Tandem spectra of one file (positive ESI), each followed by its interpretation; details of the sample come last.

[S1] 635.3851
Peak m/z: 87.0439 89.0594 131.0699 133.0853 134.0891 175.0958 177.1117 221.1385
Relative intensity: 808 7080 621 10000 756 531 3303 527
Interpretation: [M+H]+ of C28H58O15, probably HO-PEG14-OH, OCCOCCOCCOCCOCCOCCOCCOCCOCCOCCOCCOCCOCCOCCO. Class: Organooxygen compounds. Estimated probability 0.82. Retention 3.6 min.
Ranked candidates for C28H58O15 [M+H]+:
  HO-PEG14-OH, OCCOCCOCCOCCOCCOCCOCCOCCOCCOCCOCCOCCOCCOCCO 82%
  not listed 18%
Annotated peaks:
  87.0439 C4H7O2+
  89.0594 C4H9O2+ (piece *CCOCCO)
  131.0699 C6H11O3+
  133.0853 C6H13O3+ (piece *CCOCCOCCO)
  175.0958 C8H15O4+
  177.1117 C8H17O4+ (piece *CCOCCOCCOCCO)
  221.1385 C10H21O5+ (piece *CCOCCOCCOCCOCCO)

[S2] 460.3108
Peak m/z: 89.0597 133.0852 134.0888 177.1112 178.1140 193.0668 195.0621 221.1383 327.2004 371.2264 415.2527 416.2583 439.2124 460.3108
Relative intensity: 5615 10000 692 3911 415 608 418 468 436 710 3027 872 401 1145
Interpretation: [M+NH4]+ of C20H42O10; best candidate, uncertain: PEG-10EO, CCOCCOCCOCCOCCOCCOCCOCCOCCOCCO. Class: Organooxygen compounds. Estimated probability 0.54. Retention 3.1 min.
Ranked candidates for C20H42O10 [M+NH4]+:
  PEG-10EO, CCOCCOCCOCCOCCOCCOCCOCCOCCOCCO 54%
  not listed 46%
Annotated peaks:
  89.0597 C4H9O2+
  133.0852 C6H13O3+
  177.1112 C8H17O4+
  221.1383 C10H21O5+
  327.2004 C14H31O8+
  371.2264 C16H35O9+ (loss of C4H11NO)
  415.2527 C18H39O10+ (loss of C2H7N)
  460.3108 C20H46NO10+ precursor

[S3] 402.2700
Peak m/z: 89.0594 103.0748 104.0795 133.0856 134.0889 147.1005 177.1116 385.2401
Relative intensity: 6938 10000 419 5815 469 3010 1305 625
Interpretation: [M+NH4]+ of C17H36O9, probably COCCOCCOCCOCCOCCOCCOCCOCCO. Class: Organooxygen compounds. Estimated probability 0.77. Retention 3.3 min.
Ranked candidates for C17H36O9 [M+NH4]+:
  COCCOCCOCCOCCOCCOCCOCCOCCO 77%
  not listed 23%
Annotated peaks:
  89.0594 C4H9O2+
  103.0748 C5H11O2+ (piece *CCOCCOC)
  133.0856 C6H13O3+
  147.1005 C7H15O3+ (piece *CCOCCOCCOC)
  177.1116 C8H17O4+

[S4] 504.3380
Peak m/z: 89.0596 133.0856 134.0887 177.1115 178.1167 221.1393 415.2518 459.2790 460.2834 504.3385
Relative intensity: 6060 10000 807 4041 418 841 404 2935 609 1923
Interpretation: [M+NH4]+ of C22H46O11; best candidate, uncertain: CCOCCOCCOCCOCCOCCOCCOCCOCCOCCOCCO. Class: Organooxygen compounds. Estimated probability 0.63. Retention 3.3 min.
Ranked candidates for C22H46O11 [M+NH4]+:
  CCOCCOCCOCCOCCOCCOCCOCCOCCOCCOCCO 63%
  OCCOCCOCCOCCOCCCCOCCOCCOCCOCCOCCO 3%
  not listed 34%
Annotated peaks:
  89.0596 C4H9O2+
  133.0856 C6H13O3+
  177.1115 C8H17O4+
  415.2518 C18H39O10+ (loss of C4H11NO)
  459.2790 C20H43O11+ (loss of C2H7N)
  504.3385 C22H50NO11+ precursor

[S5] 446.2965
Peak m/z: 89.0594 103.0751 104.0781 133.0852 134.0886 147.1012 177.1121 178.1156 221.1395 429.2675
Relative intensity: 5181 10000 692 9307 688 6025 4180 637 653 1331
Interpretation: [M+NH4]+ of C19H40O10, probably nonaethylene glycol monomethyl ether, COCCOCCOCCOCCOCCOCCOCCOCCOCCO. Class: Organooxygen compounds. Estimated probability 0.73. Retention 3.4 min.
Ranked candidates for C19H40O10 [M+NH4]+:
  nonaethylene glycol monomethyl ether, COCCOCCOCCOCCOCCOCCOCCOCCOCCO 73%
  not listed 27%
Annotated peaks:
  89.0594 C4H9O2+
  103.0751 C5H11O2+ (piece *CCOCCOC)
  133.0852 C6H13O3+
  147.1012 C7H15O3+ (piece *CCOCCOCCOC)
  177.1121 C8H17O4+
  429.2675 C19H41O10+ (loss of NH3)

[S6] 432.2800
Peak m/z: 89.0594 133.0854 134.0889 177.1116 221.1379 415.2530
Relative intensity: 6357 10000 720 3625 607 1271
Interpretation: [M+NH4]+ of C18H38O10, probably Nonaethylene glycol, OCCOCCOCCOCCOCCOCCOCCOCCOCCO. Class: Organooxygen compounds. Estimated probability 0.87. Retention 3.1 min.
Ranked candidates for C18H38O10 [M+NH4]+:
  Nonaethylene glycol, OCCOCCOCCOCCOCCOCCOCCOCCOCCO 87%
  not listed 13%
Annotated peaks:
  89.0594 C4H9O2+ (piece *CCOCCO)
  133.0854 C6H13O3+ (piece *CCOCCOCCO)
  177.1116 C8H17O4+ (piece *CCOCCOCCOCCO)
  221.1379 C10H21O5+ (piece *CCOCCOCCOCCOCCO)
  415.2530 C18H39O10+ (loss of NH3)

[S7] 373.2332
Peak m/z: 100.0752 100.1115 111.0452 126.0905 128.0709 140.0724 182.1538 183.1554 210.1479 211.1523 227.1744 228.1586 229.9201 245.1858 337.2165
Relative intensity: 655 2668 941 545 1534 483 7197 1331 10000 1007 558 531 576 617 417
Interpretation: [M+H]+ of C18H32N2O6, probably O=C(O)CCCCC(=O)NCCCCCCNC(=O)CCCCC(=O)O. Estimated probability 0.77. Retention 3.4 min.
Ranked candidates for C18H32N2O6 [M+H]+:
  O=C(O)CCCCC(=O)NCCCCCCNC(=O)CCCCC(=O)O 77%
  not listed 23%
Annotated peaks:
  100.0752 C5H10NO+
  100.1115 C6H14N+
  126.0905 C7H12NO+
  128.0709 C6H10NO2+
  182.1538 C11H20NO+
  210.1479 C12H20NO2+
  227.1744 C12H23N2O2+
  228.1586 C12H22NO3+ (piece *CCCCCCNC(=O)CCCCC(=O)O)
  245.1858 C12H25N2O3+ (piece *NCCCCCCNC(=O)CCCCC(=O)O)

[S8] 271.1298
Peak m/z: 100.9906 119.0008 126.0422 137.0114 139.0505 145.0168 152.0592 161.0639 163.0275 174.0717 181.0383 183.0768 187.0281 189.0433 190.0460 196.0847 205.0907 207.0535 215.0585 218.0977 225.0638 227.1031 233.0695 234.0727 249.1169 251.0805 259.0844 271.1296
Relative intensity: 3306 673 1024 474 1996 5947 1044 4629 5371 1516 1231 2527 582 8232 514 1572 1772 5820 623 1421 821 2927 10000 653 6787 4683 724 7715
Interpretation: Likely calcium adduct ion: CaC9H24N2O3Na+. Estimated probability 0.55. Retention 3.4 min.

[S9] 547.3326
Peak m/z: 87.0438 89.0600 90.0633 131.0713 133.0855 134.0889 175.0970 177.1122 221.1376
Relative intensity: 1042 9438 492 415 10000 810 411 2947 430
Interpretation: [M+H]+ of C24H50O13, probably dodecaethylene glycol, OCCOCCOCCOCCOCCOCCOCCOCCOCCOCCOCCOCCO. Class: Organooxygen compounds. Estimated probability 0.83. Retention 3.5 min.
Ranked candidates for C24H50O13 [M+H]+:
  dodecaethylene glycol, OCCOCCOCCOCCOCCOCCOCCOCCOCCOCCOCCOCCO 83%
  not listed 17%
Annotated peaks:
  87.0438 C4H7O2+
  89.0600 C4H9O2+ (piece *CCOCCO)
  133.0855 C6H13O3+ (piece *CCOCCOCCO)
  177.1122 C8H17O4+ (piece *CCOCCOCCOCCO)
  221.1376 C10H21O5+ (piece *CCOCCOCCOCCOCCO)

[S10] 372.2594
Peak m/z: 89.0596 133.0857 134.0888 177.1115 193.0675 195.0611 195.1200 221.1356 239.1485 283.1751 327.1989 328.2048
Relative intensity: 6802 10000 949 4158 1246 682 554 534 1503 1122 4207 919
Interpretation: Likely formula C16H34O8 ([M+NH4]+, ion C16H38NO8+). Class: Organooxygen compounds. Estimated probability 0.86. Retention 2.8 min.
Ranked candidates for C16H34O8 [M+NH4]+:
  CCOCCOCCOCCOCCOCCOCCOCCO 30%
  CCC(O)COCCOCCOCCOCCOCCOCCO 5%
  not listed 65%
Annotated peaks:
  89.0596 C4H9O2+
  133.0857 C6H13O3+
  177.1115 C8H17O4+
  239.1485 C10H23O6+
  283.1751 C12H27O7+ (loss of C4H11NO)
  327.1989 C14H31O8+ (loss of C2H7N)

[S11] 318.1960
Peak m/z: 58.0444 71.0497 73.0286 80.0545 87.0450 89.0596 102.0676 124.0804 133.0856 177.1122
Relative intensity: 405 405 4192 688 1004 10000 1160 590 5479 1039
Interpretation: Fragments with one fitting formula: 89.0596 C4H9O2+, 73.0286 C3H5O2+. No confident formula. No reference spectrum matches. Retention 3.6 min.

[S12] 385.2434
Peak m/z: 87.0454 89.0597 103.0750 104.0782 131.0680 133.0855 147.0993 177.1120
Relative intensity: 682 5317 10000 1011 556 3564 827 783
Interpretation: [M+H]+ of C17H36O9; best candidate, uncertain: COCCOCCOCCOCCOCCOCCOCCOCCO. Class: Organooxygen compounds. Estimated probability 0.67. Retention 3.3 min.
Ranked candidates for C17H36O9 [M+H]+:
  COCCOCCOCCOCCOCCOCCOCCOCCO 67%
  not listed 33%
Annotated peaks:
  89.0597 C4H9O2+
  103.0750 C5H11O2+
  133.0855 C6H13O3+
  177.1120 C8H17O4+

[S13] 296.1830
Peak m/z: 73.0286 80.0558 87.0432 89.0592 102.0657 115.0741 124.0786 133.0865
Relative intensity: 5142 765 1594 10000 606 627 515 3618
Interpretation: Fragments with one fitting formula: 102.0657 C3H8N3O+, 89.0592 C4H9O2+, 87.0432 C4H7O2+, 73.0286 C3H5O2+. No confident formula. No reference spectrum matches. Retention 3.5 min.

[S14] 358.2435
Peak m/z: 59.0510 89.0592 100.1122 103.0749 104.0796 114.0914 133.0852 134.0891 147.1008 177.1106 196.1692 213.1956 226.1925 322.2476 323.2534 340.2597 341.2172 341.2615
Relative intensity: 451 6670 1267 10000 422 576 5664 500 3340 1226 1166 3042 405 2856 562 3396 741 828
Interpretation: [M+NH4]+ of C15H32O8; best candidate, uncertain: COCCOCCOCCOCCOCCOCCOCCO. Class: Organooxygen compounds. Estimated probability 0.61. Retention 3.2 min.
Ranked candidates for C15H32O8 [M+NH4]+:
  COCCOCCOCCOCCOCCOCCOCCO 61%
  not listed 39%
Annotated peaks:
  89.0592 C4H9O2+
  103.0749 C5H11O2+
  133.0852 C6H13O3+
  147.1008 C7H15O3+
  177.1106 C8H17O4+
  196.1692 C12H22NO+

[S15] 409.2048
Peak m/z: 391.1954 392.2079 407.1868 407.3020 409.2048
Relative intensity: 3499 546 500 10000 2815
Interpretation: Best ion formula, uncertain: C23H29N4OS+. This scan alone may not settle the call. Much of the strong signal is not assigned to this ion. Retention 2.9 min.

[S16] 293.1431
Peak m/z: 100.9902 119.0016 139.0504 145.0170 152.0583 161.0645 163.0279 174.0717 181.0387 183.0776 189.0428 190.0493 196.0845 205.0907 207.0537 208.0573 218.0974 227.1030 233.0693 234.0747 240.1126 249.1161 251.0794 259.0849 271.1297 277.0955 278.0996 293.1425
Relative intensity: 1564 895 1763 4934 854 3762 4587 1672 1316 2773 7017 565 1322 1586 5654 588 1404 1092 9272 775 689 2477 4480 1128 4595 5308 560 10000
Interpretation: Likely calcium adduct ion: CaC15H25O3+. Estimated probability 0.55. Retention 3.5 min.

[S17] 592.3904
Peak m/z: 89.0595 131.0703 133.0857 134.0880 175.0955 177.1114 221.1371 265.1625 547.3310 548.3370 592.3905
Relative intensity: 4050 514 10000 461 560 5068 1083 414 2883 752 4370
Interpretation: Likely formula C26H54O13 ([M+NH4]+, ion C26H58NO13+). Class: Organooxygen compounds. Estimated probability 0.76. Retention 3.5 min.
Ranked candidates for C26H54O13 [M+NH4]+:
  CCOCCOCCOCCOCCOCCOCCOCCOCCOCCOCCOCCOCCO 43%
  OCCOCCOCCOCCOCCOCCCCOCCOCCOCCOCCOCCOCCO 5%
  not listed 52%
Annotated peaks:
  89.0595 C4H9O2+
  131.0703 C6H11O3+
  133.0857 C6H13O3+
  175.0955 C8H15O4+
  177.1114 C8H17O4+
  221.1371 C10H21O5+
  547.3310 C24H51O13+ (loss of C2H7N)
  592.3905 C26H58NO13+ precursor

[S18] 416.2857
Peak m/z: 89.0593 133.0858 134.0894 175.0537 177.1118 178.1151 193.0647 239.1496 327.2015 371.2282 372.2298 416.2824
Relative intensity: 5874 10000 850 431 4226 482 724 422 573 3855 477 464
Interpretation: Likely formula C18H38O9 ([M+NH4]+, ion C18H42NO9+). Class: Organooxygen compounds. Estimated probability 0.83. Retention 3.0 min.
Ranked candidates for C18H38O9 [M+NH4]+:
  3,6,9,12,15,18,21,24-octaoxahexacosan-1-ol, CCOCCOCCOCCOCCOCCOCCOCCOCCO 41%
  not listed 59%
Annotated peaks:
  89.0593 C4H9O2+
  133.0858 C6H13O3+
  177.1118 C8H17O4+
  416.2824 C18H42NO9+ precursor

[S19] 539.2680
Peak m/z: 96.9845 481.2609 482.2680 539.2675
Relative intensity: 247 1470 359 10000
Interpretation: Best ion formula, uncertain: C34H41ClNaO2+. Estimated probability 0.78. Retention 3.4 min.
Annotated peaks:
  96.9845 C5H2Cl+
  539.2675 C34H41ClNaO2+ precursor

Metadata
Source given for the study: Marine Sediment
Instrument: impact
Study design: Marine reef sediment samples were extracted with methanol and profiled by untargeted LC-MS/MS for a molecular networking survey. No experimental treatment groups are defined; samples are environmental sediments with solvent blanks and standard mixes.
Extract: 50% methanol
Material: marine reef sediment
Method: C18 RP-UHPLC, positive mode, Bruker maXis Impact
Title: SEED Sediment Samples Dec 2018
